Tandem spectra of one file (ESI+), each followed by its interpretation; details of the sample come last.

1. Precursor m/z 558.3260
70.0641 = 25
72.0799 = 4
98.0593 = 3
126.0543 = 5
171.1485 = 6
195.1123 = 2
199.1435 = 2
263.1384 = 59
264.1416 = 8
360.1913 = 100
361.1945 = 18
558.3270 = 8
Main product ions: 263.1384 C14H19N2O3+, 70.0641 C4H8N+. [M+H]+ of C29H43N5O6; probably CC(C)C(N)C(=O)NC(C(=O)N1CCCC1C(=O)N1CCCC1C(=O)NC(Cc1ccccc1)C(=O)O)C(C)C or a near isomer. Class: Polypeptides. (p = 0.79). RT = 321 s.
Candidates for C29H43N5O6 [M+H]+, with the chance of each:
- CC(C)C(N)C(=O)NC(C(=O)N1CCCC1C(=O)N1CCCC1C(=O)NC(Cc1ccccc1)C(=O)O)C(C)C, p=0.79
- other, p=0.21

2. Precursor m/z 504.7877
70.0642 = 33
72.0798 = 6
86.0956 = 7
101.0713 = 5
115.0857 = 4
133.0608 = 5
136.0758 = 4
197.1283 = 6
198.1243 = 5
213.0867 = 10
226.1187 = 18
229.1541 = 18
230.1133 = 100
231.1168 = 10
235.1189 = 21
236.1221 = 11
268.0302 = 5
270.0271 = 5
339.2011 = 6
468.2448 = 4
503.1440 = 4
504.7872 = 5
Fragments with one fitting formula: 86.0956 C5H12N+, 72.0798 C4H10N+, 70.0642 C4H8N+. RT = 321 s

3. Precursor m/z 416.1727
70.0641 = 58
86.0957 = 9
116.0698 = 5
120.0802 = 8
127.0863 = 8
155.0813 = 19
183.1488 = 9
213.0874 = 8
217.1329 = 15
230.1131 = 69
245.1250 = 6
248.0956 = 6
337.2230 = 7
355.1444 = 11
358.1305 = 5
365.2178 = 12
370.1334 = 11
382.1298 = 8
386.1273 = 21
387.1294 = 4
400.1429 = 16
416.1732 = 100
Best ion formula, uncertain: C20H26N5O3S+. This scan alone may not settle the call. (p = 0.71). RT = 322 s.
Candidates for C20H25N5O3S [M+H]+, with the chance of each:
- CCC(C)c1nc(N)sc1-c1ccnc(Nc2cc(OC)c(OC)c(OC)c2)n1, p=0.14
- other, p=0.86

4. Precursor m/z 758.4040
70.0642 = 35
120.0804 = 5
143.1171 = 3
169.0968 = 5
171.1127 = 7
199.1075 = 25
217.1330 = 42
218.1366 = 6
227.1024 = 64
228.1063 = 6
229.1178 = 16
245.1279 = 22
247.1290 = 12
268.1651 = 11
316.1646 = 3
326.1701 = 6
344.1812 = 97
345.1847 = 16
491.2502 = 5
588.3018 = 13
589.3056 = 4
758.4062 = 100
Ion C37H56N7O10+, likely [M+H]+ of C37H55N7O10; structure open. This scan alone may not settle the call. (p = 0.81). RT = 322 s.
Candidates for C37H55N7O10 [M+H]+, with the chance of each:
- CC(NC(=O)C(N)C(C)C)C(=O)N1CCCC1C(=O)NC(Cc1ccccc1)C(=O)N1CCCC1C(=O)NC(CCC(=O)O)C(=O)NC(C(=O)O)C(C)C (in silico), p=0.18
- other, p=0.82

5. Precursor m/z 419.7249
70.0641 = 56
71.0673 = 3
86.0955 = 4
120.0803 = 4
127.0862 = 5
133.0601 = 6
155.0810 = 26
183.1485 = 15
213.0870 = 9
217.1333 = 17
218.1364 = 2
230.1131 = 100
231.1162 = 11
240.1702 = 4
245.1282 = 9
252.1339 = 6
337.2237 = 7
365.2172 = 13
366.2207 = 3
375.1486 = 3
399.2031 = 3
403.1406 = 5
Fragments with one fitting formula: 155.0810 C7H11N2O2+, 127.0862 C6H11N2O+, 70.0641 C4H8N+. RT = 323 s

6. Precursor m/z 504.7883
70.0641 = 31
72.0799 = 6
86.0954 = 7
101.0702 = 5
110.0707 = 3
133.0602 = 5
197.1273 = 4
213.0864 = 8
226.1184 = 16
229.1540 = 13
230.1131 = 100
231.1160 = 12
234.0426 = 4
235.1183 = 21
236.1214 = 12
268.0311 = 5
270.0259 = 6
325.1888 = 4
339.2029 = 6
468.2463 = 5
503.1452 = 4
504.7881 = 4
Fragments with one fitting formula: 86.0954 C5H12N+, 72.0799 C4H10N+. RT = 323 s

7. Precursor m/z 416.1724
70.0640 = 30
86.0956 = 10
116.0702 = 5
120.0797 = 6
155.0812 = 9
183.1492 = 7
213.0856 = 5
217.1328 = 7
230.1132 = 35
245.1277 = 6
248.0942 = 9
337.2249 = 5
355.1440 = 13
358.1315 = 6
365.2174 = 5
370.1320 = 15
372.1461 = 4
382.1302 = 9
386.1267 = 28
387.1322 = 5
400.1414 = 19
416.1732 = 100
Best ion formula, uncertain: C20H26N5O3S+. This scan alone may not settle the call. (p = 0.67). RT = 323 s.
Candidates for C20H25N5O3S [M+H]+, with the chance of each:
- CCC(C)c1nc(N)sc1-c1ccnc(Nc2cc(OC)c(OC)c(OC)c2)n1, p=0.14
- other, p=0.86

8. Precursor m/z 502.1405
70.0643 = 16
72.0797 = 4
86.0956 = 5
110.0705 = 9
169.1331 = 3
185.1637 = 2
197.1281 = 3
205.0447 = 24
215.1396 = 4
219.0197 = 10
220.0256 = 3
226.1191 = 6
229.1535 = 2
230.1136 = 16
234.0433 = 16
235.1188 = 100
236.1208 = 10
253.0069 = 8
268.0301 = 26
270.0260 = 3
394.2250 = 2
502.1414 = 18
Fragments with one fitting formula: 110.0705 C5H8N3+, 86.0956 C5H12N+, 70.0643 C4H8N+. RT = 323 s

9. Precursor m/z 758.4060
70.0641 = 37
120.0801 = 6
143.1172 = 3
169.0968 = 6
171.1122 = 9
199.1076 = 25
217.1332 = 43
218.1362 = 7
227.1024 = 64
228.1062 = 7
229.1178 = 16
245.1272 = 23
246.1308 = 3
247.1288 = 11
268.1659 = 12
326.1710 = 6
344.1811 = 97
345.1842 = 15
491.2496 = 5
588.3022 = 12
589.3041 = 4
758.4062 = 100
Fragments: 247.1288 C11H15N6O+, 245.1272 C14H17N2O2+, 217.1332 C13H17N2O+, 199.1076 C9H15N2O3+, 171.1122 C8H15N2O2+, 70.0641 C4H8N+. Ion C37H56N7O10+, likely [M+H]+ of C37H55N7O10; structure open. Class: Carboxylic acids and derivatives. (p = 0.85). RT = 323 s.
Candidates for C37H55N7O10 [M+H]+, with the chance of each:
- CC(NC(=O)C(N)C(C)C)C(=O)N1CCCC1C(=O)NC(Cc1ccccc1)C(=O)N1CCCC1C(=O)NC(CCC(=O)O)C(=O)NC(C(=O)O)C(C)C (in silico), p=0.22
- other, p=0.78

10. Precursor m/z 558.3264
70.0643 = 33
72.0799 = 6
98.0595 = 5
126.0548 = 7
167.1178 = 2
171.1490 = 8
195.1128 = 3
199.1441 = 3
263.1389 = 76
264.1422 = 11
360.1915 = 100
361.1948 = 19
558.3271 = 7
Main product ions: 171.1490 C9H19N2O+, 126.0548 C6H8NO2+, 70.0643 C4H8N+. [M+H]+ of C29H43N5O6; probably CC(C)C(N)C(=O)NC(C(=O)N1CCCC1C(=O)N1CCCC1C(=O)NC(Cc1ccccc1)C(=O)O)C(C)C or a near isomer. Class: Polypeptides. (p = 0.79). RT = 324 s.
Candidates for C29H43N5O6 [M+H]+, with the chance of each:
- CC(C)C(N)C(=O)NC(C(=O)N1CCCC1C(=O)N1CCCC1C(=O)NC(Cc1ccccc1)C(=O)O)C(C)C, p=0.79
- other, p=0.21

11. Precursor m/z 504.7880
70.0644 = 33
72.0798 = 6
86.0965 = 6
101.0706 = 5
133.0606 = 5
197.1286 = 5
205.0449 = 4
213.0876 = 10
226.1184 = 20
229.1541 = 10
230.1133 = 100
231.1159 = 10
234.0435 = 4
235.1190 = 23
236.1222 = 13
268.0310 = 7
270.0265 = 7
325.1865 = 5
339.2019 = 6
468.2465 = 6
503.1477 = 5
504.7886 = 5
Fragments with one fitting formula: 86.0965 C5H12N+, 72.0798 C4H10N+, 70.0644 C4H8N+. RT = 324 s

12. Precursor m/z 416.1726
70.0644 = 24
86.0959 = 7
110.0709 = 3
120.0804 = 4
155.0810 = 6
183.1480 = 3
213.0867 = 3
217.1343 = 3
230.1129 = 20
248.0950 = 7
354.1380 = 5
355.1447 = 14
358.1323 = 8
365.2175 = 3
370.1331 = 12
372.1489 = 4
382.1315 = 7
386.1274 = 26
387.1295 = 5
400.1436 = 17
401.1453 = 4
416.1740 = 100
Best ion formula, uncertain: C20H26N5O3S+. This scan alone may not settle the call. (p = 0.70). RT = 324 s.
Candidates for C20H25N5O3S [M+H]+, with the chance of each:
- CCC(C)c1nc(N)sc1-c1ccnc(Nc2cc(OC)c(OC)c(OC)c2)n1, p=0.14
- other, p=0.86

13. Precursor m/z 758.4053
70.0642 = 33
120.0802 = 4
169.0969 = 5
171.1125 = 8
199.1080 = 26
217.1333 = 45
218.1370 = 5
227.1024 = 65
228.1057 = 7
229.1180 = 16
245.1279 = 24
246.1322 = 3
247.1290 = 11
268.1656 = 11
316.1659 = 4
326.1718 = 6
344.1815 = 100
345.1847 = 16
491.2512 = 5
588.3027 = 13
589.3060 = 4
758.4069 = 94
Peaks explained: 344.1815 C16H22N7O2+, 245.1279 C14H17N2O2+, 217.1333 C13H17N2O+, 70.0642 C4H8N+. Ion C37H56N7O10+, likely [M+H]+ of C37H55N7O10; structure open. Class: Carboxylic acids and derivatives. (p = 0.86). RT = 324 s.
Candidates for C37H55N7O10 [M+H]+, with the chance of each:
- CC(NC(=O)C(N)C(C)C)C(=O)N1CCCC1C(=O)NC(Cc1ccccc1)C(=O)N1CCCC1C(=O)NC(CCC(=O)O)C(=O)NC(C(=O)O)C(C)C (in silico), p=0.22
- other, p=0.78

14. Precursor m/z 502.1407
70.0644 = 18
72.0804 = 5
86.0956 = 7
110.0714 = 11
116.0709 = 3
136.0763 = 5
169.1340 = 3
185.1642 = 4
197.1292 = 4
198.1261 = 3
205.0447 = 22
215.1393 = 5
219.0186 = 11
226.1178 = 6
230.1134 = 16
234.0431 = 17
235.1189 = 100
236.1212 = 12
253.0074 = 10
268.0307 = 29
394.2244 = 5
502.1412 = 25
Fragments with one fitting formula: 86.0956 C5H12N+, 70.0644 C4H8N+. RT = 325 s

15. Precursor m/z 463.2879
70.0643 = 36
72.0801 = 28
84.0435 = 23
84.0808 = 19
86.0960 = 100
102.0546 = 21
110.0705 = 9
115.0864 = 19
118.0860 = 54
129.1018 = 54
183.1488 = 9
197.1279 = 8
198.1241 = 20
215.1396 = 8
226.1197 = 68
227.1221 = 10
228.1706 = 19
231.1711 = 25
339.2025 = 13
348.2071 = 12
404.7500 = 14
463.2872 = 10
Best ion formula, uncertain: C22H40N4NaO5+. This ion alone may not settle the call. (p = 0.67). RT = 325 s

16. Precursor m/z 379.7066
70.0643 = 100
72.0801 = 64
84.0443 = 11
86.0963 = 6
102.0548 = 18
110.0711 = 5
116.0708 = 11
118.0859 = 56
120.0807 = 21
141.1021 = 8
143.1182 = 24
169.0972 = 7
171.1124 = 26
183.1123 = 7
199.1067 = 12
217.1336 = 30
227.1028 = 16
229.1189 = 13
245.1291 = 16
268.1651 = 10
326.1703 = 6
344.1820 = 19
Fragments with one fitting formula: 171.1124 C8H15N2O2+, 120.0807 C8H10N+, 118.0859 C5H12NO2+, 72.0801 C4H10N+, 70.0643 C4H8N+. RT = 327 s

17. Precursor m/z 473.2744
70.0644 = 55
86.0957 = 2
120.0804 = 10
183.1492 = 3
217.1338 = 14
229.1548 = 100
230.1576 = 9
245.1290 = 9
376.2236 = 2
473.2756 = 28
Ion formula C25H37N4O5+; adduct and structure open. This scan alone may not settle the call. RT = 327 s

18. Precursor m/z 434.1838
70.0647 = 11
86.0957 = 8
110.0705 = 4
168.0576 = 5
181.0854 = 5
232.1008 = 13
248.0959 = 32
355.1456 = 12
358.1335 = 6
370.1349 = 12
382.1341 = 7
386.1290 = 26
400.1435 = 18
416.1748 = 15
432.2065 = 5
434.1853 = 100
Best ion formula, uncertain: C20H28N5O4S+. This ion alone may not settle the call. RT = 327 s

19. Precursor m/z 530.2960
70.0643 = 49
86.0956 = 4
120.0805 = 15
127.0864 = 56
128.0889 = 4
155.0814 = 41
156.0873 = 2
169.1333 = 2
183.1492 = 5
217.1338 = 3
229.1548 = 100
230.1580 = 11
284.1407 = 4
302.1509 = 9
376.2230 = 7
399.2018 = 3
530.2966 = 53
Fragment formulas: 127.0864 C6H11N2O+, 70.0643 C4H8N+. Ion C27H40N5O6+, likely [M+H]+ of C27H39N5O6; structure open. Class: Polypeptides. (p = 1.00). RT = 328 s.
Candidates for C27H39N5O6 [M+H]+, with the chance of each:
- CCC(C)C(NC(=O)C1CCCN1C(=O)C(Cc1ccccc1)NC(=O)C1CCCN1C(=O)CN)C(=O)O, p=0.49
- CC(C)CC(NC(=O)C1CCCN1C(=O)C(Cc1ccccc1)NC(=O)C1CCCN1C(=O)CN)C(=O)O, p=0.21
- other, p=0.30

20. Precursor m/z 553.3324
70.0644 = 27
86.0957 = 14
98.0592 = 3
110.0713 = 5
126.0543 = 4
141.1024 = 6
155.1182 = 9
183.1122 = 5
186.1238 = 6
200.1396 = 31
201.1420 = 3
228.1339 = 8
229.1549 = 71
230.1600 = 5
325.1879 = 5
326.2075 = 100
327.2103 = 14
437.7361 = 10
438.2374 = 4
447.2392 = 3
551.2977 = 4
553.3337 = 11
Peaks explained: 228.1339 C10H18N3O3+, 141.1024 C7H13N2O+, 86.0957 C5H12N+, 70.0644 C4H8N+. Tentatively CCC(C)C(NC(=O)C(N)CC(N)=O)C(=O)N1CCCC1C(=O)N1CCCC1C(=O)NC(CC(C)C)C(=O)O or a related isomer (C26H44N6O7, [M+H]+). Class: Polypeptides. (p = 0.53). RT = 328 s.
Candidates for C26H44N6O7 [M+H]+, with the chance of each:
- CCC(C)C(NC(=O)C(N)CC(N)=O)C(=O)N1CCCC1C(=O)N1CCCC1C(=O)NC(CC(C)C)C(=O)O, p=0.30
- CCC(C)C(NC(=O)C1CCCN1C(=O)C1CCCN1C(=O)C(NC(=O)C(N)CC(N)=O)C(C)CC)C(=O)O (in silico), p=0.10
- other, p=0.60

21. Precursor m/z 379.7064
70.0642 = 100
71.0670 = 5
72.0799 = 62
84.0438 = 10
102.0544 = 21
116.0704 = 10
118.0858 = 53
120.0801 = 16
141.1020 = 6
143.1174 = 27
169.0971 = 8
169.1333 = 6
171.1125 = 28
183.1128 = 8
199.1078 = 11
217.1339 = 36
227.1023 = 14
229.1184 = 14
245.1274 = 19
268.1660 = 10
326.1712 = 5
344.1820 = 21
Fragments with one fitting formula: 171.1125 C8H15N2O2+, 143.1174 C7H15N2O+, 118.0858 C5H12NO2+, 72.0799 C4H10N+, 70.0642 C4H8N+. RT = 328 s

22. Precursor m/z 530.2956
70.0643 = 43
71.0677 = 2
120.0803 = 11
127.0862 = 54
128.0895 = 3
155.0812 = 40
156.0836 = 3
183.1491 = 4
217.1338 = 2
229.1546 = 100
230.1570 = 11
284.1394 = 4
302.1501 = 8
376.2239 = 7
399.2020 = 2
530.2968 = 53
Peaks explained: 127.0862 C6H11N2O+, 70.0643 C4H8N+. Ion C27H40N5O6+, likely [M+H]+ of C27H39N5O6; structure open. Class: Polypeptides. (p = 1.00). RT = 329 s.
Candidates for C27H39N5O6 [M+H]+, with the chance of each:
- CCC(C)C(NC(=O)C1CCCN1C(=O)C(Cc1ccccc1)NC(=O)C1CCCN1C(=O)CN)C(=O)O, p=0.49
- CC(C)CC(NC(=O)C1CCCN1C(=O)C(Cc1ccccc1)NC(=O)C1CCCN1C(=O)CN)C(=O)O, p=0.21
- other, p=0.30

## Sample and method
Source: Burkholderia cenocepacia
MS platform: impact II
Preparation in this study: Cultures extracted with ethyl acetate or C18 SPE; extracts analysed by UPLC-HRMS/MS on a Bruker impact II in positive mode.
Sample: genotype: wild type; extract: C18 SPE; strain: J2315; medium: M9 minimal medium; method: positive mode, impact II
Study: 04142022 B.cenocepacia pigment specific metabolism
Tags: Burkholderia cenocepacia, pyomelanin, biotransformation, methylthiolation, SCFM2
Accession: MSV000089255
